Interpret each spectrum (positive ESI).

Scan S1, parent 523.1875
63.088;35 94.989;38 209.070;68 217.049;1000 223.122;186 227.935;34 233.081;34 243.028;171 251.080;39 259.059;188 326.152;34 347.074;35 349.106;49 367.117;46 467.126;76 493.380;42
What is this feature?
C31H27N2O6+; most likely C31H26N2O6 as [M+H]+. No structure assigned. Observed at 55.7 min.
Annotated peaks: 209.070 = C13H9N2O+; 217.049 = C12H9O4+; 223.122 = C15H15N2+; 243.028 = C13H7O5+; 259.059 = C14H11O5+; 349.106 = C21H17O5+; 367.117 = C21H19O6+

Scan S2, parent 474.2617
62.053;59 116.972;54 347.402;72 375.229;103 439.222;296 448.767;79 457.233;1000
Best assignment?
Tentative composition C25H36N3O6+. Observed at 56.0 min.
Annotated peaks: 375.229 = C21H31N2O4+ (C4H5NO2 lost); 439.222 = C25H31N2O5+ (H2O + NH3 lost); 457.233 = C25H33N2O6+ (NH3 lost)

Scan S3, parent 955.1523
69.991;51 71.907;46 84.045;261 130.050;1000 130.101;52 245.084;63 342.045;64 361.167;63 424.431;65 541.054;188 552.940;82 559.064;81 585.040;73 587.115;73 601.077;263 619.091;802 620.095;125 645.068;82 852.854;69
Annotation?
By mass alone: 130.050 C5H8NO3+, 84.045 C4H6NO+. Commonly read as 84.045 (glutamate or glutamine fragment), though other structures fit. Formula: undetermined. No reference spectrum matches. Observed at 56.1 min.

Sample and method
Organism: Streptomyces coelicolor
MS platform: Diones UltiMate 3000
Preparation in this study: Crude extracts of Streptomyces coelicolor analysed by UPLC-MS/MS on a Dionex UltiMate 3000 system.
Project: Streptomyces data August 2019
